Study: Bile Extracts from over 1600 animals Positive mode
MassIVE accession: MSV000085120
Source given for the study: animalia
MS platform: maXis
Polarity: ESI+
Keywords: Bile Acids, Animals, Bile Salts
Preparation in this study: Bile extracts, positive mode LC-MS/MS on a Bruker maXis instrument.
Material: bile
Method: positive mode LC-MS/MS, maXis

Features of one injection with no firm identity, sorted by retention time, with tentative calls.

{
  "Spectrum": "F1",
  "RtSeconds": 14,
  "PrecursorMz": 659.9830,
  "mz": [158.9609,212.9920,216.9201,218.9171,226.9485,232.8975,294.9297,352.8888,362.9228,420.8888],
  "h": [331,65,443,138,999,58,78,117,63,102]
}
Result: Likely inorganic or metal-containing ion. A better scan would help confirm this.

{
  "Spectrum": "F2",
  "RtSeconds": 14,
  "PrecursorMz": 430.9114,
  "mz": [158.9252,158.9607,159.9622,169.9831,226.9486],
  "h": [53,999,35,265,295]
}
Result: Likely inorganic or metal-containing ion.

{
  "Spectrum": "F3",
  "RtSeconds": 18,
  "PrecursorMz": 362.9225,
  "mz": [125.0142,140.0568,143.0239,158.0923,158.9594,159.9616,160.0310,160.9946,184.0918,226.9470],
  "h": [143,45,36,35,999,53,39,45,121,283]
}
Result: Likely inorganic or metal-containing ion. A better scan would help confirm this.

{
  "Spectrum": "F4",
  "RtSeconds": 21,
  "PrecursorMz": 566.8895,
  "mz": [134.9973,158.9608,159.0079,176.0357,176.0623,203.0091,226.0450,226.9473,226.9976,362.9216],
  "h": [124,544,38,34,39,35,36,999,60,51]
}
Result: Likely salt cluster ion: C8O8F12Na5+.

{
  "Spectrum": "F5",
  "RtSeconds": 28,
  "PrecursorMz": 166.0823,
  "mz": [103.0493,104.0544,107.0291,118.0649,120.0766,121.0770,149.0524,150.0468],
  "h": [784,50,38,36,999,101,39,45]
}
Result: Tentative formulas, best first: C4H12N3O4+ 0.37. Neutral losses: CH2O2 to 120.0766.

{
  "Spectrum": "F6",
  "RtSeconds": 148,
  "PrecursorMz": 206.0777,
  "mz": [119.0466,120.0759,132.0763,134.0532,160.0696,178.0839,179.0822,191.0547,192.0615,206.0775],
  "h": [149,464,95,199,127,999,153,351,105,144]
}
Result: Tentative composition C9H13NNaO3+. This ion alone may not settle the call.
Peak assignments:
206.0775: C9H13NNaO3+ (precursor)
192.0615: C8H11NNaO3+ (CH2 lost)
178.0839: C8H13NNaO2+ (CO lost)
119.0466: C6H8NaO+ (C3H5NO2 lost)

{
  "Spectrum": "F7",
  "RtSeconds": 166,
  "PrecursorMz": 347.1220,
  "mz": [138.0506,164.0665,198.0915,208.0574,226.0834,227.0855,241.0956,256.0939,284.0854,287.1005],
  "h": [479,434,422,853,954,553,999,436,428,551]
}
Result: Tentative composition C17H19N2O6+. A better scan would help confirm this.
Peak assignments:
287.1005: C15H15N2O4+ (C2H4O2 lost)
241.0956: C14H13N2O2+ (C3H6O4 lost)
198.0915: C13H12NO+ (C4H7NO5 lost)

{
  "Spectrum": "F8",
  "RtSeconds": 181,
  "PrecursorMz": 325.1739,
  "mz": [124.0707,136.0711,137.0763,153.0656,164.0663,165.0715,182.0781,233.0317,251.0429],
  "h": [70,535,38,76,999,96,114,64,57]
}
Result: Tentative composition C16H25N2O5+. The call may need more than this one scan.
Peak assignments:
153.0656: C7H9N2O2+ (C9H16O3 lost)

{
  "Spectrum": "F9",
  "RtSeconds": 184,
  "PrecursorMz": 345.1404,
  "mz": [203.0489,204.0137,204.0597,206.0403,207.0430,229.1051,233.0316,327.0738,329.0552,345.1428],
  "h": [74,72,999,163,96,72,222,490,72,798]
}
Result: Tentative composition C16H22N2NaO5+. This ion alone may not settle the call. Some main peaks are unassigned, so the spectrum may be mixed.

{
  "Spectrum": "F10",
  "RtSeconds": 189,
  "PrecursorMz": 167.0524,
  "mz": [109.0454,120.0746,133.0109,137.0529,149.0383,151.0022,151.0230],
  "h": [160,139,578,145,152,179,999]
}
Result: Tentative composition C4H8N4NaO2+. This ion alone may not settle the call.

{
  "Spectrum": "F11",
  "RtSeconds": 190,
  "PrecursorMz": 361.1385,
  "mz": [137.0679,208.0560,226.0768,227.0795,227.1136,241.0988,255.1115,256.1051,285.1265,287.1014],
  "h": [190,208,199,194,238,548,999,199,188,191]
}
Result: C18H21N2O6+; most likely C18H20N2O6 as [M+H]+. No structure assigned. A better scan would help confirm this.
Peak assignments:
287.1014: C15H15N2O4+ (C3H6O2 lost)
255.1115: C15H15N2O2+ (C3H6O4 lost)
241.0988: C14H13N2O2+ (C4H8O4 lost)
227.0795: C13H11N2O2+ (C5H10O4 lost)

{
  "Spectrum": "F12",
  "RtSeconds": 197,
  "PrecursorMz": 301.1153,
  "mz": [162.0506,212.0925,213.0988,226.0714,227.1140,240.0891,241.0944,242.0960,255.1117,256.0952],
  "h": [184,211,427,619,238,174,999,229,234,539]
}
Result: C16H17N2O4+; most likely C16H16N2O4 as [M+H]+. No structure assigned.
Peak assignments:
256.0952: C15H14NO3+ (CH3NO lost)
255.1117: C15H15N2O2+ (CH2O2 lost)
241.0944: C14H13N2O2+ (C2H4O2 lost)
212.0925: C10H14NO4+ (C6H3N lost)
Ranked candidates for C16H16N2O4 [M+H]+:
C=CC1=C(C)C(=CC2=NC(=O)C(CCC(=O)O)=C2C)NC1=O 14%
CCc1cc(=O)n(C)c2c1C(=O)C1=C(NC(O)C=C1C)C2=O 4%
other 82%

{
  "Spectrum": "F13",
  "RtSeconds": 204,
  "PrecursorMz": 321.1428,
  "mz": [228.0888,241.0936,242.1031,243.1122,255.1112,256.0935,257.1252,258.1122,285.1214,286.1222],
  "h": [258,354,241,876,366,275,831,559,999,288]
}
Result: Tentative composition C16H21N2O5+. This ion alone may not settle the call.
Peak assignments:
285.1214: C16H17N2O3+ (2 H2O lost)
258.1122: C15H16NO3+ (CH5NO2 lost)
255.1112: C15H15N2O2+ (CH6O3 lost)
243.1122: C14H15N2O2+ (C2H6O3 lost)
242.1031: C11H16NO5+ (C5H5N lost)

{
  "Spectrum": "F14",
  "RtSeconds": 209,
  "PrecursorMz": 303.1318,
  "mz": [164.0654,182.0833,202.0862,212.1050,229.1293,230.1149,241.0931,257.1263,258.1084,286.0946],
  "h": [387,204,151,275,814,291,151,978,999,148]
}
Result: The ion is C16H19N2O4+. A better scan would help confirm this.

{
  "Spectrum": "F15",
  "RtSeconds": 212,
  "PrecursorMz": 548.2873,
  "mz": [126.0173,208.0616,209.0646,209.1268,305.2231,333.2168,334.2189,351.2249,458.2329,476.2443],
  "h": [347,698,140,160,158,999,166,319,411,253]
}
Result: Tentative composition C26H46NO9S+.
Peak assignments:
476.2443: C26H38NO5S+ (H8O4 lost)
458.2329: C26H36NO4S+ (H10O5 lost)
305.2231: C23H29+
126.0173: C5H4NO3+

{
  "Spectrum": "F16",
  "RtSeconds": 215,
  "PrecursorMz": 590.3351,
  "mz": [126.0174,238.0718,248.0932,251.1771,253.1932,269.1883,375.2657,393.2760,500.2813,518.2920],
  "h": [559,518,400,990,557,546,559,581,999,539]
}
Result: Tentative composition C29H52NO9S+.
Peak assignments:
518.2920: C29H44NO5S+ (H8O4 lost)
393.2760: C27H37O2+ (C2H15NO7S lost)
375.2657: C27H35O+
269.1883: C19H25O+
253.1932: C19H25+
251.1771: C19H23+
126.0174: C5H4NO3+

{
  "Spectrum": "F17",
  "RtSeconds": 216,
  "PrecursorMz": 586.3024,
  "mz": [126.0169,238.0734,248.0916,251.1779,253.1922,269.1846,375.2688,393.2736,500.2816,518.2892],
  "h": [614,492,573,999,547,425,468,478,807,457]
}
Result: Tentative formulas, best first: C33H45KN3O4+ 0.63. Top candidate: [M+K]+ of C33H45N3O4. If C33H45KN3O4+: fragments: 500.2816 C32H38NO4+, 269.1846 C14H25N2O3+, 248.0916 C13H14NO4+, 238.0734 C12H13KN3+, 126.0169 C5H4NO3+.

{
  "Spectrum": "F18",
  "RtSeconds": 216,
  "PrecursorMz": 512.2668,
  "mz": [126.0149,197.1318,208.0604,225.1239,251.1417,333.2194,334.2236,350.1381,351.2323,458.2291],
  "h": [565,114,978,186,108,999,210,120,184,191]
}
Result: C26H42NO7S+; most likely C26H41NO7S as [M+H]+. No structure assigned. Class: Steroids and steroid derivatives.
Peak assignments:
333.2194: C24H29O+ (C2H13NO6S lost)
251.1417: C18H19O+
208.0604: C10H10NO4+
197.1318: C15H17+
Ranked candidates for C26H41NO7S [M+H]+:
CC(CCC(=O)NCCS(=O)(=O)O)C1CCC2C3C(O)CC4=CC(=O)CCC4(C)C3CC(O)C12C (in silico) 12%
other 88%

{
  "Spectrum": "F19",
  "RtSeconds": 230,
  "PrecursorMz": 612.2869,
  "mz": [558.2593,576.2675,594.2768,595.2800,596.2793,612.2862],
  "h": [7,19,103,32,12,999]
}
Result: Neutral losses: H2O to 594.2768, 2 H2O to 576.2675.

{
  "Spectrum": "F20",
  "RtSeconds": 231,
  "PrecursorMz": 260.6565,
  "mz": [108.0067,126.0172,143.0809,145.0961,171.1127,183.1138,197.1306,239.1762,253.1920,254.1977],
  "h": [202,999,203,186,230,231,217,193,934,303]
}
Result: Unknown.

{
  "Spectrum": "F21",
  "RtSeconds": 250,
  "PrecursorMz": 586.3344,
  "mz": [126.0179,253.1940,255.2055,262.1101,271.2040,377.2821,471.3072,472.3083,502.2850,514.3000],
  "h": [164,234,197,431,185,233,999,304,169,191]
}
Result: Tentative composition C30H52NO8S+. A better scan would help confirm this.
Peak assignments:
514.3000: C30H44NO4S+ (H8O4 lost)
502.2850: C25H44NO7S+ (C5H8O lost)
471.3072: C29H43O5+ (CH9NO3S lost)
377.2821: C27H37O+
271.2040: C19H27O+
262.1101: C11H20NO4S+
253.1940: C19H25+
126.0179: C5H4NO3+
Ranked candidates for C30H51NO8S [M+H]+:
CC(C=CC(C)C1CC(O)C2C1(C)CCC1C3(C)CCC(O)CC3C(O)CC12O)C(C)C(=O)NCCS(=O)(=O)O 14%
CC(C=CC(C)C1CC(O)C2C3CC(O)C4(O)CC(O)CCC4(C)C3CCC12C)C(C)C(O)=NCCS(=O)(=O)O 9%
other 77%

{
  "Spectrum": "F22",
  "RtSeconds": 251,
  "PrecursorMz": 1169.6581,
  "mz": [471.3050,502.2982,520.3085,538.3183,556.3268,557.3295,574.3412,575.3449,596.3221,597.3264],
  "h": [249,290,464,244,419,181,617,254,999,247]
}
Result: Tentative composition C58H102N2NaO16S2+. This ion alone may not settle the call. Some main peaks are unassigned, so the spectrum may be mixed.

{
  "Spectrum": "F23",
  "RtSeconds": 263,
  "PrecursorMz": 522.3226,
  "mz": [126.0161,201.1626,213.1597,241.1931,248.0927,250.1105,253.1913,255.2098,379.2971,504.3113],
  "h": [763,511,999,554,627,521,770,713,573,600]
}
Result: The ion is C29H48NO5S+. A better scan would help confirm this. Some main peaks are unassigned, so the spectrum may be mixed.

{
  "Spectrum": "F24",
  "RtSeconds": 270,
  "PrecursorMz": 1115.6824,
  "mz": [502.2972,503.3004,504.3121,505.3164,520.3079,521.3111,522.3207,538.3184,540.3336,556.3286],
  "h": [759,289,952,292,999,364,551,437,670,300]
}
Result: Tentative composition C58H103N2O14S2+. Some main peaks are unassigned, so the spectrum may be mixed.

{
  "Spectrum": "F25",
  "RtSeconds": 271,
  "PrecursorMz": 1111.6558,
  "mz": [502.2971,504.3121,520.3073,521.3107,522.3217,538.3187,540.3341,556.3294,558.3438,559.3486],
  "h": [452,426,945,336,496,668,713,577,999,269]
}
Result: Tentative composition C58H99N2O14S2+. Some main peaks are unassigned, so the spectrum may be mixed.

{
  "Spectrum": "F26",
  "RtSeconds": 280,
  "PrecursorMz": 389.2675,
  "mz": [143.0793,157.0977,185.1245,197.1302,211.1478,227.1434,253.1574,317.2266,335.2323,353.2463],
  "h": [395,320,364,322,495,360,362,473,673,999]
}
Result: The ion is C24H37O4+. Some main peaks are unassigned, so the spectrum may be mixed.

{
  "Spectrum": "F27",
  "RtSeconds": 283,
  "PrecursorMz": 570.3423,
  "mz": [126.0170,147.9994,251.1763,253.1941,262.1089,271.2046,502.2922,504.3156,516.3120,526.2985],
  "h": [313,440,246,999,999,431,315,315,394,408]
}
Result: Tentative composition C30H52NO7S+. This ion alone may not settle the call.
Peak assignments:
516.3120: C30H46NO4S+ (3 H2O lost)
504.3156: C29H46NO4S+ (CH6O3 lost)
271.2046: C19H27O+
253.1941: C19H25+
126.0170: C5H4NO3+

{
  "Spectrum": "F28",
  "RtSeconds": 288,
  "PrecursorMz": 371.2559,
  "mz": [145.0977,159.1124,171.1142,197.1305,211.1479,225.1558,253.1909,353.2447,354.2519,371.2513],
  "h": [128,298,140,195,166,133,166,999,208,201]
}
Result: C24H35O3+; most likely C24H38O5 as [M+H-2H2O]+. No structure assigned. A better scan would help confirm this.
Peak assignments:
353.2447: C24H33O2+ (H2O lost)
211.1479: C16H19+ (C8H16O3 lost)
197.1305: C15H17+ (C9H18O3 lost)
Ranked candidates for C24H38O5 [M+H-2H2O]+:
CC(CCC(=O)O)C1CCC2C3C(=CC(O)C12C)C1(C)CCC(O)CC1CC3O 16%
other 84%

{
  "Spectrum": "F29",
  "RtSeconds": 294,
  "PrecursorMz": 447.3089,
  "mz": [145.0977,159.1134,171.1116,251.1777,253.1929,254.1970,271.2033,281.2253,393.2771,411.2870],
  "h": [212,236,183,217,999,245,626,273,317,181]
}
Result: Tentative composition C27H43O5+. This ion alone may not settle the call. Some main peaks are unassigned, so the spectrum may be mixed.

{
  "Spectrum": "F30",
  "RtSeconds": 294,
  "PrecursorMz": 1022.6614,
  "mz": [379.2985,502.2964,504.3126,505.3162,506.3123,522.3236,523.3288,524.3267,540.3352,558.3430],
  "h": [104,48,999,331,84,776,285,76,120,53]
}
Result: Tentative composition C56H93N3NaO12+. This ion alone may not settle the call.

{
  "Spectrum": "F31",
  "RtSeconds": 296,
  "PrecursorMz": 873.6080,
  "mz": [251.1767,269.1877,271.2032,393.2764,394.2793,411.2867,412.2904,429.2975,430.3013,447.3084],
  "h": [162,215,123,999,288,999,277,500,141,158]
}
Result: Tentative composition C51H85O11+.
Peak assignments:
447.3084: C27H43O5+
429.2975: C27H41O4+
411.2867: C27H39O3+
393.2764: C27H37O2+
271.2032: C19H27O+
269.1877: C19H25O+
251.1767: C19H23+

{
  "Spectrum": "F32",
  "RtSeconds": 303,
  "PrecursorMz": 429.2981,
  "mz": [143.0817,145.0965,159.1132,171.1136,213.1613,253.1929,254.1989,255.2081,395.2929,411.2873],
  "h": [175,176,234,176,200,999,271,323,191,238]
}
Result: The ion is C27H41O4+. A better scan would help confirm this.
Peak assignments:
411.2873: C27H39O3+ (H2O lost)
255.2081: C19H27+ (C8H14O4 lost)
253.1929: C19H25+ (C8H16O4 lost)

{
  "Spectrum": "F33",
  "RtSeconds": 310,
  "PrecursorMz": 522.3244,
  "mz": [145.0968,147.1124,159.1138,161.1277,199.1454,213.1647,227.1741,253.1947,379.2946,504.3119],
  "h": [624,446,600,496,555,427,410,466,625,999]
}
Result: The ion is C29H48NO5S+. Some main peaks are unassigned, so the spectrum may be mixed.

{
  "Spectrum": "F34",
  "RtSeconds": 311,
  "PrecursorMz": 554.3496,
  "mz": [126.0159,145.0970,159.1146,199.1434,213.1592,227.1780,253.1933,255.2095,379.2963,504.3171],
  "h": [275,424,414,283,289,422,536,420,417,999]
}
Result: Tentative composition C26H53NO9P+. A better scan would help confirm this.
Peak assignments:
379.2963: C20H44O4P+ (C6H9NO5 lost)
255.2095: C19H27+
227.1780: C17H23+
